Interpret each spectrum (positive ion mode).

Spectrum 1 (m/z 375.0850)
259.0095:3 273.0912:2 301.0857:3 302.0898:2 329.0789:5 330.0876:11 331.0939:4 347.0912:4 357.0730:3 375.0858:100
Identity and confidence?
Precursor loses H2O to 357.0730, CO to 347.0912, CH2O2 to 329.0789, C2H2O3 to 301.0857. C22H15O6+; most likely C22H14O6 as [M+H]+. No structure assigned. Estimated probability 0.82. RT 7.6 min.

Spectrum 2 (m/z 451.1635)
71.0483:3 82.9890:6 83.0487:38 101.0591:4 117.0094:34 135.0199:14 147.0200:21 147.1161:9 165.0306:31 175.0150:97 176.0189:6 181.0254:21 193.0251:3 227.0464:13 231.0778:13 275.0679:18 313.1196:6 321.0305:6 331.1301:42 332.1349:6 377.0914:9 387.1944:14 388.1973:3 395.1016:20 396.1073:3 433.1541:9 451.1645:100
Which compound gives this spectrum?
Precursor loses C4H8 to 395.1016. Tentative composition C19H33O8P2+. Estimated probability 0.61. RT 8.7 min.

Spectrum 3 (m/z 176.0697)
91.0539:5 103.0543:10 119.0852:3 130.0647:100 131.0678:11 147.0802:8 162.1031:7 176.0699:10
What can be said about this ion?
Precursor loses CH2O2 to 130.0647. [M+H]+ of C10H9NO2, probably Indole-3-acetic acid, O=C(O)Cc1c[nH]c2ccccc12. Likely class: Indoles and derivatives. Estimated probability 0.75. RT 5.2 min.
Possible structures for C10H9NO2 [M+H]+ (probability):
- Indole-3-acetic acid, O=C(O)Cc1c[nH]c2ccccc12: 0.75
- something else: 0.25

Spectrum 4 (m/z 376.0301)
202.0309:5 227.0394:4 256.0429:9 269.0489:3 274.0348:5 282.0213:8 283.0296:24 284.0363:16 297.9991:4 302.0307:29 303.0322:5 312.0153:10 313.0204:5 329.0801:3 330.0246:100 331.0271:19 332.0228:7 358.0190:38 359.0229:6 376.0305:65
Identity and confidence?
Precursor loses H2O to 358.0190, CH2O2 to 330.0246, C2H2O3 to 302.0307. C17H14NO5S2+; most likely C17H13NO5S2 as [M+H]+. No structure assigned. Estimated probability 0.72. RT 7.8 min.

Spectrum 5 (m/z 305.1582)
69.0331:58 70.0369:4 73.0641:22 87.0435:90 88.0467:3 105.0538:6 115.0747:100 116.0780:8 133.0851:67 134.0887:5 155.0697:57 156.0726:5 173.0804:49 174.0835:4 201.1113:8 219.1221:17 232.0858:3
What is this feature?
Tentatively CCOC(=O)CC(C)OC(=O)CC(C)OC(=O)CC(C)O (C14H24O7, [M+H]+). Estimated probability 0.64. RT 7.1 min.
Possible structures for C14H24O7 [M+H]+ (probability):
- CCOC(=O)CC(C)OC(=O)CC(C)OC(=O)CC(C)O: 0.64
- something else: 0.36

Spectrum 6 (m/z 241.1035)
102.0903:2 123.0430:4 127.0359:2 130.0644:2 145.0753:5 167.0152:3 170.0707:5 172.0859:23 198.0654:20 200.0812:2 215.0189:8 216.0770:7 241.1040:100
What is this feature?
Low-mass fragments fit 172.0859 C10H10N3+, 145.0753 C9H9N2+, 130.0644 C9H8N+. RT 5.4 min.

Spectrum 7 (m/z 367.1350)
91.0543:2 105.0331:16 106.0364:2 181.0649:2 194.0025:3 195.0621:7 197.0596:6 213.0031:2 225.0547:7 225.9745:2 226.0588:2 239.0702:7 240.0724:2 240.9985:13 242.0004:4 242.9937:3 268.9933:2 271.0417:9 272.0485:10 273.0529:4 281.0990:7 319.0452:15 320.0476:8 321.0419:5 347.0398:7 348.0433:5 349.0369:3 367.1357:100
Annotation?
Tentatively CC1CC(=O)OC(C)CC(=O)OC(C)CC(=O)OC(C)CC(=O)O1 or a related isomer (C16H24O8, [M+Na]+). Estimated probability 0.50. RT 7.9 min.
Possible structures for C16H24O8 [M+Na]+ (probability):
- CC1CC(=O)OC(C)CC(=O)OC(C)CC(=O)OC(C)CC(=O)O1: 0.36
- CCC1OC(=O)C(CC)OC(=O)C(CC)OC(=O)C(CC)OC1=O: 0.07
- something else: 0.57

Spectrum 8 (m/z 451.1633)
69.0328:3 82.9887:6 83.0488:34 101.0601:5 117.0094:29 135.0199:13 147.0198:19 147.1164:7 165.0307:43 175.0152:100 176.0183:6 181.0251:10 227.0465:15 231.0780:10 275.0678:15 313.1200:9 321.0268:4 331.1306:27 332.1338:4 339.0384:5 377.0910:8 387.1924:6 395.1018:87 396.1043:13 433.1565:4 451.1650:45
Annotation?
Precursor loses C4H8 to 395.1018. Tentative composition C19H33O8P2+. Estimated probability 0.61. RT 8.3 min.

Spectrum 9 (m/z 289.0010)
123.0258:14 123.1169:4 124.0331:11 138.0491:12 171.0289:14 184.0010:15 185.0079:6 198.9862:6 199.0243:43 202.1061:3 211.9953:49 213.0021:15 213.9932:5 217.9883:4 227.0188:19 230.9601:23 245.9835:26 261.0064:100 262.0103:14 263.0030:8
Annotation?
Precursor loses CO to 261.0064. C11H13O3S3+; most likely C11H12O3S3 as [M+H]+. No structure assigned. Estimated probability 0.84. RT 7.3 min.
Possible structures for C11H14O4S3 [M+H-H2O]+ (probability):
- CSc1c(O)c(SC)c(SC)c(O)c1CC(=O)O: 0.11
- something else: 0.89

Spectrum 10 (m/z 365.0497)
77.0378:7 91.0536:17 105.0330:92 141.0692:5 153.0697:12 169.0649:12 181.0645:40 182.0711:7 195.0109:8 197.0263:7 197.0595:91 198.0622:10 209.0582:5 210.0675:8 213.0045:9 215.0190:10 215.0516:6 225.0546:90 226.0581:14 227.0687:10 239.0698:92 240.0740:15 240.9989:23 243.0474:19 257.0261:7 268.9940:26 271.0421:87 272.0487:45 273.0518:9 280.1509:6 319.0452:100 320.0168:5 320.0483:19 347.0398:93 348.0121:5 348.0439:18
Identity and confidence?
Precursor loses H2O to 347.0398, CH2O2 to 319.0452. Low-mass fragments fit 141.0692 C11H9+, 91.0536 C7H7+, 77.0378 C6H5+. Possible markers: 91.0536 (benzyl or tropylium). Tentative formulas, best first: C17H12ClF2N2O3+ 0.73. If right, neutral C17H11ClF2N2O3, [M+H]+. RT 8.1 min.

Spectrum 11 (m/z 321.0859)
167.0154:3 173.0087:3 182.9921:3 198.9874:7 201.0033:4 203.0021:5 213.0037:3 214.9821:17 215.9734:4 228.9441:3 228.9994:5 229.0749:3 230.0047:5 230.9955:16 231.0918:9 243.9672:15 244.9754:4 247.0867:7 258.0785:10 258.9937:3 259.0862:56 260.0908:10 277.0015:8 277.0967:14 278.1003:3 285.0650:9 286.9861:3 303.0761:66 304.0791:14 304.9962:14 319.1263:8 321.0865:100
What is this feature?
Precursor loses H2O to 303.0761, 2 H2O to 285.0650, CO2 to 277.0967, C2H2O3 to 247.0867. Tentative formulas, best first: C15H14FN2O5+ 0.58. If right, neutral C15H13FN2O5, [M+H]+. RT 5.9 min.

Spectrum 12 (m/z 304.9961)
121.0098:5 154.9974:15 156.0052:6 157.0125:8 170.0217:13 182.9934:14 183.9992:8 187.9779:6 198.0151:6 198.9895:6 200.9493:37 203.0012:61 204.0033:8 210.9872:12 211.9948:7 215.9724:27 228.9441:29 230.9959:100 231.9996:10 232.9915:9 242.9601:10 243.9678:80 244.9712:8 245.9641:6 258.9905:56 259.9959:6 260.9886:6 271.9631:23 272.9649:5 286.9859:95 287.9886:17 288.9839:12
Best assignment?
Precursor loses H2O to 286.9859, CH2O2 to 258.9905, C2H2O3 to 230.9959. Tentative composition C11H13O4S3+. Estimated probability 0.59. RT 8.0 min.
Possible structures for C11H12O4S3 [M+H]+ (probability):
- CSC1=C(CC(=O)O)C(=O)C(SC)=C(SC)C1=O (in silico): 0.12
- something else: 0.88

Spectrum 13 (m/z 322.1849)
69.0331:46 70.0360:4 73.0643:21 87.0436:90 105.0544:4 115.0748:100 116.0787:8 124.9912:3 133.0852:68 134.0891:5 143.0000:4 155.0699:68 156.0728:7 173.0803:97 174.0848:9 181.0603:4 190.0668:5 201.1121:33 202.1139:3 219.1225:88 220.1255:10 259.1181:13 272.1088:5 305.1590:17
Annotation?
Precursor loses NH3 to 305.1590. Tentatively CCOC(=O)CC(C)OC(=O)CC(C)OC(=O)CC(C)O (C14H24O7, [M+NH4]+). Likely class: Carboxylic acids and derivatives. Estimated probability 0.54. RT 7.1 min.
Possible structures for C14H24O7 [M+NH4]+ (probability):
- CCOC(=O)CC(C)OC(=O)CC(C)OC(=O)CC(C)O: 0.54
- something else: 0.46

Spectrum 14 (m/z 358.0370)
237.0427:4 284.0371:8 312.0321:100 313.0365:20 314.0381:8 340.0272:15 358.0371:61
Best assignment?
Precursor loses H2O to 340.0272, CH2O2 to 312.0321. RT 7.7 min.

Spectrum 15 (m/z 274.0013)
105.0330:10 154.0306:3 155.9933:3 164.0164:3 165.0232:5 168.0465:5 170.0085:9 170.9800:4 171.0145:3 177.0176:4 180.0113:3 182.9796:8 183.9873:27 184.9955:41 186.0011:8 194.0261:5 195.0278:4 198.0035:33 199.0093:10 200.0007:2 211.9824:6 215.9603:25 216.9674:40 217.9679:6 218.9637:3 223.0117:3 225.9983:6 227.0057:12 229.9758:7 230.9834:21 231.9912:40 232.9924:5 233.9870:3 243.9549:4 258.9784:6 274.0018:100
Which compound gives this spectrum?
Precursor loses C2H2O to 231.9912, CH4S to 225.9983. Tentatively 7-hydroxy-5,8-bis(methylsulanyl)-4H-1,4-benzothiazin-3-one, CSc1cc(O)c(SC)c2c1NC(=O)CS2 (C10H11NO2S3, [M+H]+). Estimated probability 0.69. RT 6.8 min.
Possible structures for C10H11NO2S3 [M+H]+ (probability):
- 7-hydroxy-5,8-bis(methylsulanyl)-4H-1,4-benzothiazin-3-one, CSc1cc(O)c(SC)c2c1NC(=O)CS2: 0.69
- something else: 0.31

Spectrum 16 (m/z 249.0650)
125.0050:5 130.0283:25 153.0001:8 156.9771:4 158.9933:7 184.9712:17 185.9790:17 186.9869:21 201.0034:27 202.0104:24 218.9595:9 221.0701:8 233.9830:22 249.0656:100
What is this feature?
Precursor loses CO to 221.0701. Ion formula C15H9N2O2+; adduct and structure open. RT 8.0 min.

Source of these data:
Organism: Burkholderia cenocepacia
MS platform: impact II
Sample: strain: J2315; method: positive mode, impact II; extract: ethyl acetate; medium: M9 minimal medium; genotype: wild type
Data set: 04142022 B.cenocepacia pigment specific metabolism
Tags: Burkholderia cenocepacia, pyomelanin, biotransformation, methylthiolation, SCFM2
